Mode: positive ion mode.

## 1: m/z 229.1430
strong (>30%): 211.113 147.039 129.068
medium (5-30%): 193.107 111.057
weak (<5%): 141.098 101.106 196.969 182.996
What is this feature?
Best ion formula, uncertain: C12H21O4+. This scan alone may not settle the call. Some main peaks are unassigned, so the spectrum may be mixed. Eluted at 85 s.

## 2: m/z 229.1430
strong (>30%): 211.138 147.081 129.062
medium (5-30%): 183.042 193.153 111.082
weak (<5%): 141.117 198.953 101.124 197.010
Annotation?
Best ion formula, uncertain: C12H21O4+. This scan alone may not settle the call. Some main peaks are unassigned, so the spectrum may be mixed. Eluted at 86 s.

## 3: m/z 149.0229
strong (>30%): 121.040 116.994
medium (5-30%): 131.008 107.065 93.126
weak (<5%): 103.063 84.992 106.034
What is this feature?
Best ion formula, uncertain: C8H5O3+. This scan alone may not settle the call. Some main peaks are unassigned, so the spectrum may be mixed. Eluted at 87 s.

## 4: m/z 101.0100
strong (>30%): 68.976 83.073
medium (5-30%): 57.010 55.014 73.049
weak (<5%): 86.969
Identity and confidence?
Likely inorganic or metal-containing ion. This scan alone may not settle the call. Eluted at 89 s.

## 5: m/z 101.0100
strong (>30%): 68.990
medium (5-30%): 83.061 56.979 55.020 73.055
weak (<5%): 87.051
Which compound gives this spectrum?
Likely inorganic or metal-containing ion. This scan alone may not settle the call. Eluted at 90 s.

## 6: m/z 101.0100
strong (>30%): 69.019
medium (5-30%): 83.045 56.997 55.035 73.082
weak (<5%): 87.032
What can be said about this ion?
Likely inorganic or metal-containing ion. This scan alone may not settle the call. Eluted at 91 s.

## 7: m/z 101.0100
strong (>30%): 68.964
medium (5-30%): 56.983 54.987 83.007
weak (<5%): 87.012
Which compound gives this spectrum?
Likely inorganic or metal-containing ion. This scan alone may not settle the call. Eluted at 92 s.

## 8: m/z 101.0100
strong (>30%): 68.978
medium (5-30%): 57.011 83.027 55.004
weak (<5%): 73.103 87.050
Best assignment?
Likely inorganic or metal-containing ion. This scan alone may not settle the call. Eluted at 93 s.

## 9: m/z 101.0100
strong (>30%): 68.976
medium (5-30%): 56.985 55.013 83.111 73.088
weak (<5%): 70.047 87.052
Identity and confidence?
Likely inorganic or metal-containing ion. This scan alone may not settle the call. Eluted at 94 s.

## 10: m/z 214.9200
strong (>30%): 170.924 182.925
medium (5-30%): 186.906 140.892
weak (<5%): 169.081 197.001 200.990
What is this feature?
Likely inorganic or metal-containing ion. Eluted at 94 s.

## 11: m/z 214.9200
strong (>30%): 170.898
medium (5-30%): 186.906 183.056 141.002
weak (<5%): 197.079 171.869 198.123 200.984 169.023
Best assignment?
Likely inorganic or metal-containing ion. This scan alone may not settle the call. Eluted at 96 s.

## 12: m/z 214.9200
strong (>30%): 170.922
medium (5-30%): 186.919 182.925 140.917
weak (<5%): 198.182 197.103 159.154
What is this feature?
Likely inorganic or metal-containing ion. Eluted at 97 s.

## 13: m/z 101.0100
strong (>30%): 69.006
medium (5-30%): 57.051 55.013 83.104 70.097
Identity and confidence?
Likely inorganic or metal-containing ion. This scan alone may not settle the call. Eluted at 98 s.

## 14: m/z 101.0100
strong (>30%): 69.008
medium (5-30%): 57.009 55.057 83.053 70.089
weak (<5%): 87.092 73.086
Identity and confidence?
Likely inorganic or metal-containing ion. This scan alone may not settle the call. Eluted at 99 s.

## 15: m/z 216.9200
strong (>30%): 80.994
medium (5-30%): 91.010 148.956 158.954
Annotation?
Likely inorganic or metal-containing ion. This scan alone may not settle the call. Eluted at 104 s.

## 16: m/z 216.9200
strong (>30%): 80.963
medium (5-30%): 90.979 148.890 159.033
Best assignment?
Likely inorganic or metal-containing ion. Eluted at 105 s.

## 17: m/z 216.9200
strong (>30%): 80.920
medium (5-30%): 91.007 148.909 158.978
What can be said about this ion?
Likely inorganic or metal-containing ion. Eluted at 106 s.

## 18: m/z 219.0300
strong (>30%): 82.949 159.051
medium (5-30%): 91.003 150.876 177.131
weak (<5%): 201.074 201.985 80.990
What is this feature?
Likely inorganic or metal-containing ion. This scan alone may not settle the call. Eluted at 107 s.

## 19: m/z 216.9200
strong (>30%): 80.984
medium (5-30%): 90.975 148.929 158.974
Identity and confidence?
Likely inorganic or metal-containing ion. Eluted at 108 s.

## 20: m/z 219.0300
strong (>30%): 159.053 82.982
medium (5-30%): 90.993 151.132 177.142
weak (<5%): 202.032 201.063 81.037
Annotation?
Likely inorganic or metal-containing ion. This scan alone may not settle the call. Eluted at 108 s.

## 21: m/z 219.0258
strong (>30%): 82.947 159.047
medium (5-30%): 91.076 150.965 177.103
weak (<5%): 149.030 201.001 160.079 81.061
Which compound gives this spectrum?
Likely inorganic or metal-containing ion. This scan alone may not settle the call. Eluted at 109 s.

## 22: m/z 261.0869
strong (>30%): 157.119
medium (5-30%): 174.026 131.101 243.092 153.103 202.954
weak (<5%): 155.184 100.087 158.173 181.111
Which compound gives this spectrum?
Composition C8H18N2NaO4S+; not identified further. This scan alone may not settle the call. Eluted at 110 s.

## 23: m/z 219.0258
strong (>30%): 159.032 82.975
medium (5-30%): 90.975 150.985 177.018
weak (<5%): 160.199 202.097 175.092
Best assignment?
Likely inorganic or metal-containing ion. This scan alone may not settle the call. Eluted at 110 s.

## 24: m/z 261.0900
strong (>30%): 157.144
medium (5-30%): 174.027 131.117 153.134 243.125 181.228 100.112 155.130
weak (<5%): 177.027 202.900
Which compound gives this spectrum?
Composition C8H18N2NaO4S+; not identified further. This scan alone may not settle the call. Some main peaks are unassigned, so the spectrum may be mixed. Eluted at 110 s.

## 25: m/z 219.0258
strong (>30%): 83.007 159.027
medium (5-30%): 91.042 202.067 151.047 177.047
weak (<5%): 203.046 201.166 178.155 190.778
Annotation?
Likely inorganic or metal-containing ion. This scan alone may not settle the call. Eluted at 111 s.

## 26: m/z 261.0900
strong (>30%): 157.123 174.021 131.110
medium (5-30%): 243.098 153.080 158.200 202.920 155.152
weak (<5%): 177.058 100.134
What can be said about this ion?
Composition C8H18N2NaO4S+; not identified further. This scan alone may not settle the call. Some main peaks are unassigned, so the spectrum may be mixed. Eluted at 111 s.

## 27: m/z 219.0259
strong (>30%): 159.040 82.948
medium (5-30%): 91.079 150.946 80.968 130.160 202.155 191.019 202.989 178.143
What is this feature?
Likely inorganic or metal-containing ion. This scan alone may not settle the call. Eluted at 112 s.

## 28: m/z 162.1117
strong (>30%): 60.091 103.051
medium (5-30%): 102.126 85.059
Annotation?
Best ion formula, uncertain: C7H16NO3+. This scan alone may not settle the call. Some main peaks are unassigned, so the spectrum may be mixed. Eluted at 112 s.

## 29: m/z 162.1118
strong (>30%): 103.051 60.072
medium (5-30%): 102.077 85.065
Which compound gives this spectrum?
Best ion formula, uncertain: C7H16NO3+. This scan alone may not settle the call. Some main peaks are unassigned, so the spectrum may be mixed. Eluted at 113 s.

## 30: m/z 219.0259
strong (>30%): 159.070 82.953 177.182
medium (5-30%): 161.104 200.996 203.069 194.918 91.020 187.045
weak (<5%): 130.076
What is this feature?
Likely inorganic or metal-containing ion. This scan alone may not settle the call. Eluted at 113 s.

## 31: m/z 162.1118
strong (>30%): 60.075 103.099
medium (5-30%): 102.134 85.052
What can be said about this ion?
Best ion formula, uncertain: C7H16NO3+. This scan alone may not settle the call. Some main peaks are unassigned, so the spectrum may be mixed. Eluted at 114 s.

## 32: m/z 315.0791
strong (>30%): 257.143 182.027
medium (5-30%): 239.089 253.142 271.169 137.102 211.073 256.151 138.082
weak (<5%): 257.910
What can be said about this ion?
Best ion formula, uncertain: C10H16N2NaO8+. This scan alone may not settle the call. Some main peaks are unassigned, so the spectrum may be mixed. Eluted at 114 s.

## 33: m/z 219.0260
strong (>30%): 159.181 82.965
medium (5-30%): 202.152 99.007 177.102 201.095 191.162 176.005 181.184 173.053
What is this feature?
Likely inorganic or metal-containing ion. This scan alone may not settle the call. Eluted at 114 s.

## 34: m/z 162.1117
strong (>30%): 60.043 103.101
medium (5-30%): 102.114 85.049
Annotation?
Best ion formula, uncertain: C7H16NO3+. This scan alone may not settle the call. Some main peaks are unassigned, so the spectrum may be mixed. Eluted at 114 s.

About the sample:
Acquired on: LTQ Orbitrap Velos (Thermo Scientific)
Study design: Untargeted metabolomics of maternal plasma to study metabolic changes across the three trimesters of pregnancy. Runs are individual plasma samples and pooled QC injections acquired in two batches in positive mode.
Run type: pooled QC
Data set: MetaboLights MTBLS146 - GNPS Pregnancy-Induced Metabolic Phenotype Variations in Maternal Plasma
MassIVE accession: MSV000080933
